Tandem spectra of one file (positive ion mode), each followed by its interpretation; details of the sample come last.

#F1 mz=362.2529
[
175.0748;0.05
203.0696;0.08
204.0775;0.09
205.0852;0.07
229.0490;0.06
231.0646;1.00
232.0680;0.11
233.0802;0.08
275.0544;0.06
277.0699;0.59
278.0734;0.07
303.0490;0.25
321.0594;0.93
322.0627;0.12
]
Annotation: Composition C18H36NO6+; not identified further. This scan alone may not settle the call. Much of the strong signal is not assigned to this ion. RT 3.8 min.

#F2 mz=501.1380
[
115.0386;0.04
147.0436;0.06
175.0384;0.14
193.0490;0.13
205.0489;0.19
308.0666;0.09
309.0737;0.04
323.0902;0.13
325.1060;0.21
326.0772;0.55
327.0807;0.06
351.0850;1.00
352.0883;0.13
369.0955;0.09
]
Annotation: C25H25O11+; most likely C25H24O11 as [M+H]+. No structure assigned. RT 3.7 min.
Peak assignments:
  369.0955 C20H17O7+ loss of C5H8O4
  351.0850 C20H15O6+ loss of C5H10O5
  326.0772 C18H14O6+•
  325.1060 C19H17O5+ loss of C6H8O6
  323.0902 C19H15O5+ loss of C6H10O6
  205.0489 C11H9O4+
  193.0490 C10H9O4+
  175.0384 C10H7O3+
  147.0436 C9H7O2+

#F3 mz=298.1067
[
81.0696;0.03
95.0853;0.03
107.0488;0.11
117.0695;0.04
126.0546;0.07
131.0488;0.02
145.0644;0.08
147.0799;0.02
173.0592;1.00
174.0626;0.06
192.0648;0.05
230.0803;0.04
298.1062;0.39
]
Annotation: Best ion formula, uncertain: C17H16NO4+. RT 3.8 min.
Peak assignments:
  298.1062 C17H16NO4+ precursor
  230.0803 C13H12NO3+ loss of C4H4O
  192.0648 C10H10NO3+ loss of C7H6O
  173.0592 C11H9O2+ loss of C6H7NO2
  145.0644 C10H9O+ loss of C7H7NO3
  126.0546 C6H8NO2+ loss of C11H8O2
  107.0488 C7H7O+ loss of C10H9NO3

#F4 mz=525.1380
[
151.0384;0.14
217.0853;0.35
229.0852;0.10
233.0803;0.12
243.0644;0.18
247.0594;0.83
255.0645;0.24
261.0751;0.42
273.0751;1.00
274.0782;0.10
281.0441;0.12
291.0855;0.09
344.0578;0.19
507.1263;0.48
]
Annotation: C27H25O11+; most likely C27H24O11 as [M+H]+. No structure assigned. RT 4.0 min.
Peak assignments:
  507.1263 C27H23O10+ loss of H2O
  291.0855 C15H15O6+
  281.0441 C16H9O5+
  273.0751 C15H13O5+
  261.0751 C14H13O5+
  255.0645 C15H11O4+
  247.0594 C13H11O5+
  243.0644 C14H11O4+
  233.0803 C13H13O4+
  229.0852 C14H13O3+
  217.0853 C13H13O3+
  151.0384 C8H7O3+

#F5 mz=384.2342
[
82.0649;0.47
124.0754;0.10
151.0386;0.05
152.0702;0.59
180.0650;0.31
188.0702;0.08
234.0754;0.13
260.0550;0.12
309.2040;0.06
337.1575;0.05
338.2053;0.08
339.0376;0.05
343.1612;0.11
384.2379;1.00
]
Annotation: Small ions: 152.0702 C8H10NO2+, 124.0754 C7H10NO+, 82.0649 C5H8N+. RT 3.7 min.

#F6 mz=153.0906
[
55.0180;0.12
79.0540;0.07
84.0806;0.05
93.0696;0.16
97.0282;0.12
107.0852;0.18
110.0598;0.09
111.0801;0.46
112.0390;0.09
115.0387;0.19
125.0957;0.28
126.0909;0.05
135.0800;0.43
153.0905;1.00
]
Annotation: Losses from the precursor: H2O to 135.0800, CO to 125.0957, C2H2O to 111.0801, CH2O2 to 107.0852. Small ions: 135.0800 C9H11O+, 125.0957 C8H13O+, 111.0801 C7H11O+, 110.0598 C6H8NO+, 107.0852 C8H11+, 97.0282 C5H5O2+, 93.0696 C7H9+, 84.0806 C5H10N+, 79.0540 C6H7+, 55.0180 C3H3O+. RT 4.0 min.

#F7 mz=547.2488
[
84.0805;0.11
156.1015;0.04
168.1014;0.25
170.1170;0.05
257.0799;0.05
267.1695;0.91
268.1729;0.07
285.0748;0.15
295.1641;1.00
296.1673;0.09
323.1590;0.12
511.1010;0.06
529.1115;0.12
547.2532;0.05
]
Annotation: Small ions: 170.1170 C9H16NO2+, 84.0805 C5H10N+. RT 3.9 min.

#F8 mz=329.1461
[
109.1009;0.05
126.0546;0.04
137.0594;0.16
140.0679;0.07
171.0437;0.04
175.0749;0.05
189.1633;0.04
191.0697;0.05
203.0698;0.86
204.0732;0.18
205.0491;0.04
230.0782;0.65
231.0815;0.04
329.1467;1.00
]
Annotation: [M+Na]+ of C16H22N2O4; probably acetyl-phenylalanylvaline, CC(=O)NC(Cc1ccccc1)C(=O)NC(C(=O)O)C(C)C or a near isomer. Likely class: Carboxylic acids and derivatives. RT 3.9 min.
Candidates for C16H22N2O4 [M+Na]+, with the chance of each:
  acetyl-phenylalanylvaline, CC(=O)NC(Cc1ccccc1)C(=O)NC(C(=O)O)C(C)C (0.26)
  other (0.74)
Peak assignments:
  329.1467 C16H22N2NaO4+ precursor
  230.0782 C11H13NNaO3+ loss of C5H9NO
  205.0491 C11H9O4+ loss of C5H13N2Na
  203.0698 C12H11O3+ loss of C4H11N2NaO
  191.0697 C11H11O3+ loss of C5H11N2NaO
  189.1633 C14H21+ loss of C2HN2NaO4
  175.0749 C11H11O2+ loss of C5H11N2NaO2
  171.0437 C11H7O2+ loss of C5H15N2NaO2
  140.0679 C5H11NNaO2+ loss of C11H11NO2
  137.0594 C8H9O2+ loss of C8H13N2NaO2
  126.0546 C6H8NO2+
  109.1009 C8H13+

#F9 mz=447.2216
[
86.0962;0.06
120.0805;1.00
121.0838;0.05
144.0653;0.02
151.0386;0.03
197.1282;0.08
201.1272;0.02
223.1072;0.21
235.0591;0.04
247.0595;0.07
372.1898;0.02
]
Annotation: C22H31N4O6+; most likely C22H30N4O6 as [M+H]+. No structure assigned. Likely class: Polypeptides. RT 3.9 min.
Peak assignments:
  247.0595 C13H11O5+
  223.1072 C11H15N2O3+
  197.1282 C10H17N2O2+
  120.0805 C8H10N+
  86.0962 C5H12N+

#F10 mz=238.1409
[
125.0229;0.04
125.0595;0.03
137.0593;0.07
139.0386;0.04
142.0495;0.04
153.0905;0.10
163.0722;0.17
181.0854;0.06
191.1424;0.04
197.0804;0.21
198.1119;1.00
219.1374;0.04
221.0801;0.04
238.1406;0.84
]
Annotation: Composition C11H21NNaO3+; not identified further. This ion alone may not settle the call. RT 3.8 min.

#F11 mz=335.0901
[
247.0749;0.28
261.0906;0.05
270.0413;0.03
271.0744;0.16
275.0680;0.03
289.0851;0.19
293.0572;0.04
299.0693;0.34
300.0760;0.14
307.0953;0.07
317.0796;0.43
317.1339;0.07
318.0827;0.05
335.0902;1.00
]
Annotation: C20H15O5+; most likely C20H14O5 as [M+H]+. No structure assigned. RT 3.7 min.
Peak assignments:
  335.0902 C20H15O5+ precursor
  317.0796 C20H13O4+ loss of H2O
  307.0953 C19H15O4+ loss of CO
  299.0693 C20H11O3+ loss of 2 H2O
  289.0851 C19H13O3+ loss of CH2O2
  271.0744 C19H11O2+ loss of CH2O2 + H2O
  261.0906 C18H13O2+ loss of C2H2O3
  247.0749 C17H11O2+ loss of C3H4O3

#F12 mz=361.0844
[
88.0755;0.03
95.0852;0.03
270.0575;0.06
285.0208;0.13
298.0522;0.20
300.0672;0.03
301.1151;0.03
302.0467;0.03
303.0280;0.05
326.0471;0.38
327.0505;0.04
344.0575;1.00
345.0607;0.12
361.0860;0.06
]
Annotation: Best ion formula, uncertain: C17H17N2O5S+. RT 3.7 min.
Peak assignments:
  361.0860 C17H17N2O5S+ precursor
  344.0575 C17H14NO5S+ loss of NH3
  326.0471 C17H12NO4S+ loss of H2O + NH3
  298.0522 C16H12NO3S+ loss of CH5NO2
  285.0208 C15H9O4S+ loss of C2H8N2O
  270.0575 C15H12NO2S+ loss of C2H5NO3

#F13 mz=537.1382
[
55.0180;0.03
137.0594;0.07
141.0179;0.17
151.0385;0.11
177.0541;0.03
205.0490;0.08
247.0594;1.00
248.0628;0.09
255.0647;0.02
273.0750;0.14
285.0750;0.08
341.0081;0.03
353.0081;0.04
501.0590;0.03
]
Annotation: Small ions: 141.0179 C6H5O4+, 137.0594 C8H9O2+. RT 3.9 min.

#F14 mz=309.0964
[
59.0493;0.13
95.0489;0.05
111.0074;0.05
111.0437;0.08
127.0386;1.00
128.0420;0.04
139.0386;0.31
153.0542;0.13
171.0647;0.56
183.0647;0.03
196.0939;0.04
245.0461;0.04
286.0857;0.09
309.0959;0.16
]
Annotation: C15H17O7+; most likely C15H16O7 as [M+H]+. No structure assigned. RT 3.7 min.
Peak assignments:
  309.0959 C15H17O7+ precursor
  171.0647 C8H11O4+ loss of C7H6O3
  153.0542 C8H9O3+ loss of C7H8O4
  139.0386 C7H7O3+ loss of C8H10O4
  127.0386 C6H7O3+ loss of C9H10O4
  111.0437 C6H7O2+ loss of C9H10O5
  111.0074 C5H3O3+ loss of C10H14O4
  95.0489 C6H7O+
  59.0493 C3H7O+

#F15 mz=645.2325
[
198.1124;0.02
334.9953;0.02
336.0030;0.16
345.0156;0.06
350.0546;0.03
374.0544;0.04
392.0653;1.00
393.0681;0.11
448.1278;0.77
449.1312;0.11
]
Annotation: Best ion formula, uncertain: C33H39O13+. The selected precursor is its M+2 isotope peak. RT 4.0 min.

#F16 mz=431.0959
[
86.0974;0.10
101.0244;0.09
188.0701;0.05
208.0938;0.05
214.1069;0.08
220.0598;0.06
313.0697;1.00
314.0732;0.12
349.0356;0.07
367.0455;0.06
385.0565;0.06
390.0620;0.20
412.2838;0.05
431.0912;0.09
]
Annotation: Best ion formula, uncertain: C21H19O10+. RT 3.7 min.
Peak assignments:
  431.0912 C21H19O10+ precursor
  313.0697 C17H13O6+ loss of C4H6O4

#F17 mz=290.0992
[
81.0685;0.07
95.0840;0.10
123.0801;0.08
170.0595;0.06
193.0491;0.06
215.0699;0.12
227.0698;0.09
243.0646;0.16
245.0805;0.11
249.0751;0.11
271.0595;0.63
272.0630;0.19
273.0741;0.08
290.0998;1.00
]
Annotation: Composition C13H17NNaO5+; not identified further. This scan alone may not settle the call. RT 3.9 min.

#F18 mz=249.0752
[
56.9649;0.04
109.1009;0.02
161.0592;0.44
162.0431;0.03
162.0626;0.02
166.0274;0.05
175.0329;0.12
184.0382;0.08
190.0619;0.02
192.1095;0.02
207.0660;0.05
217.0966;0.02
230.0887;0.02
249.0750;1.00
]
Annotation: C13H13O5+; most likely C13H12O5 as [M+H]+. No structure assigned. RT 3.9 min.
Peak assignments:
  249.0750 C13H13O5+ precursor
  161.0592 C10H9O2+ loss of C3H4O3

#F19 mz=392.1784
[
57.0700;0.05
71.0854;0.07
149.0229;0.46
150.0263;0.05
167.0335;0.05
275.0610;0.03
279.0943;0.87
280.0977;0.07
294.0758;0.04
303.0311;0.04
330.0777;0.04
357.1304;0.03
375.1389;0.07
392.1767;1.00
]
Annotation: C17H27N3NaO6+; most likely C17H27N3O6 as [M+Na]+. No structure assigned. RT 3.9 min.
Peak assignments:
  392.1767 C17H27N3NaO6+ precursor
  279.0943 C11H16N2NaO5+ loss of C6H11NO
  167.0335 C8H7O4+
  149.0229 C8H5O3+
  71.0854 C5H11+
  57.0700 C4H9+

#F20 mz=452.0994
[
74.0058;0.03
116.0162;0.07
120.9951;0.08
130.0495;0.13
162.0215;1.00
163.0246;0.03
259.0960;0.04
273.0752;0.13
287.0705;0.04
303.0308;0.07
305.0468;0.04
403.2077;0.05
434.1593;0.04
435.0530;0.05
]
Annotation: Small ions: 130.0495 C5H8NO3+. Formula candidates: C20H22NO9S+ (score 0.45, explains 77%). RT 3.9 min.

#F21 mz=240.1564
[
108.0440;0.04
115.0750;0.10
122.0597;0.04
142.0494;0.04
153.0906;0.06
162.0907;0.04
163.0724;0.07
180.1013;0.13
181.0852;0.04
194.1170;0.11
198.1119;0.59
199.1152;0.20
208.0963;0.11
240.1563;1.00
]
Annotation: Small ions: 115.0750 C6H11O2+. RT 3.8 min.

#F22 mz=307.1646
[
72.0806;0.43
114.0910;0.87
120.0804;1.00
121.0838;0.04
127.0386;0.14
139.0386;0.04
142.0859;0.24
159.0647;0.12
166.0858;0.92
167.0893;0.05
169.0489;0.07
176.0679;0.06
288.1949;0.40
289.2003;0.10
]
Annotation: [M+H]+ of C16H22N2O4; a weak lead is Acetyl-valyl-phenylalanine, CC(=O)NC(C(=O)NC(Cc1ccccc1)C(=O)O)C(C)C or something close to it. RT 3.8 min.
Candidates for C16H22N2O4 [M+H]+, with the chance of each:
  Acetyl-valyl-phenylalanine, CC(=O)NC(C(=O)NC(Cc1ccccc1)C(=O)O)C(C)C (0.54)
  other (0.46)
Peak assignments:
  169.0489 C8H9O4+ loss of C8H14N2
  166.0858 C9H12NO2+ loss of C7H11NO2
  159.0647 C7H11O4+ loss of C9H12N2
  142.0859 C7H12NO2+ loss of C9H11NO2
  127.0386 C6H7O3+ loss of C10H16N2O
  120.0804 C8H10N+ loss of C8H13NO4
  114.0910 C6H12NO+ loss of C10H11NO3
  72.0806 C4H10N+

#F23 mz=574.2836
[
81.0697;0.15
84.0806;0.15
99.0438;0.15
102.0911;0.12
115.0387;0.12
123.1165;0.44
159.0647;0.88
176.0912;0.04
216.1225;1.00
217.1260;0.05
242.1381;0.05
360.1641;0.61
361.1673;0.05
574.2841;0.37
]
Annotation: Best ion formula, uncertain: C27H44NO12+. RT 4.0 min.
Peak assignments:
  574.2841 C27H44NO12+ precursor
  360.1641 C16H26NO8+
  242.1381 C12H20NO4+
  216.1225 C10H18NO4+
  176.0912 C7H14NO4+
  159.0647 C7H11O4+
  123.1165 C9H15+
  115.0387 C5H7O3+
  102.0911 C5H12NO+
  99.0438 C5H7O2+
  84.0806 C5H10N+
  81.0697 C6H9+

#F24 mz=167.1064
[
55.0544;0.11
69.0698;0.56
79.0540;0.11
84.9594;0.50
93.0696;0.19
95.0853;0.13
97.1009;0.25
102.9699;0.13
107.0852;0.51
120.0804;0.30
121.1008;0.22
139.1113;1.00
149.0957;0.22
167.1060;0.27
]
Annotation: Losses from the precursor: H2O to 149.0957, CO to 139.1113, C2H4O2 to 107.0852. Formula candidates: C10H15O2+ (score 0.77, explains 66%). If C10H15O2+: fragments: 149.0957 C10H13O+, 139.1113 C9H15O+, 107.0852 C8H11+, 97.1009 C7H13+, 95.0853 C7H11+, 93.0696 C7H9+, 79.0540 C6H7+, 69.0698 C5H9+, 55.0544 C4H7+. RT 3.8 min.

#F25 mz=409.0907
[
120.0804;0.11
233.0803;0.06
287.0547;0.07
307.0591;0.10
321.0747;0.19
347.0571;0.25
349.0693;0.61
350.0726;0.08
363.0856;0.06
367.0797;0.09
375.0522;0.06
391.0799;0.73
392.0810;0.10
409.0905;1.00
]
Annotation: Losses from the precursor: H2O to 391.0799, C2H2O to 367.0797, C2H4O2 to 349.0693. Small ions: 120.0804 C8H10N+. RT 3.8 min.

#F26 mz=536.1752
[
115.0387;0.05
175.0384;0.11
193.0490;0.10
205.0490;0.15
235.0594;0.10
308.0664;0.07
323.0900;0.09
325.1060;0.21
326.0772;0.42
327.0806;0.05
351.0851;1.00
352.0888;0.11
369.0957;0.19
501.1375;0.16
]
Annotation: C25H30NO12+; most likely C25H26O12 as [M+NH4]+. No structure assigned. RT 3.7 min.
Peak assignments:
  501.1375 C25H25O11+ loss of H2O + NH3
  369.0957 C20H17O7+ loss of C5H13NO5
  326.0772 C18H14O6+•
  325.1060 C19H17O5+
  323.0900 C19H15O5+
  235.0594 C12H11O5+
  205.0490 C11H9O4+
  193.0490 C10H9O4+
  175.0384 C10H7O3+
  115.0387 C5H7O3+

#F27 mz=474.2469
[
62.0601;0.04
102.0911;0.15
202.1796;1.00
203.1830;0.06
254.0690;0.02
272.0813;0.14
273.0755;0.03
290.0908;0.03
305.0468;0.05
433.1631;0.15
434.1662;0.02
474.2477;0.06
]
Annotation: Best ion formula, uncertain: C26H36NO7+. This ion alone may not settle the call. RT 4.0 min.
Peak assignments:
  474.2477 C26H36NO7+ precursor
  202.1796 C11H24NO2+
  102.0911 C5H12NO+
  62.0601 C2H8NO+

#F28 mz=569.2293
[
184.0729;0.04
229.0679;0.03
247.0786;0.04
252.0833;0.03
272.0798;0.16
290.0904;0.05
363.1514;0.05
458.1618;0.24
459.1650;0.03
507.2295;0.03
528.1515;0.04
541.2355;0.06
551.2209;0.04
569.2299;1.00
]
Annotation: Losses from the precursor: CO to 541.2355. Formula candidates: C30H37N2O7S+ (score 0.39, explains 86%). RT 3.9 min.

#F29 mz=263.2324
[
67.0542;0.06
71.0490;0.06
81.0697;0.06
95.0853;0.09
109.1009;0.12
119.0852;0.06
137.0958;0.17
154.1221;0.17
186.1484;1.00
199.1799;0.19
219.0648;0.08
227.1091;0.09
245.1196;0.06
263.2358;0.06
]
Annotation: Small ions: 71.0490 C4H7O+. Formula candidates: C13H31N2O3+ (score 0.27, explains 59%). RT 3.8 min.

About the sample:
Species: Alternaria
Mass spectrometer: Q Exactive
Material: fungal culture extract
Method: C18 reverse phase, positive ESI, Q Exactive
Extract: ethyl acetate
Time: 3 weeks
Data set: Chemical and Genetic Fungal Diversity
MassIVE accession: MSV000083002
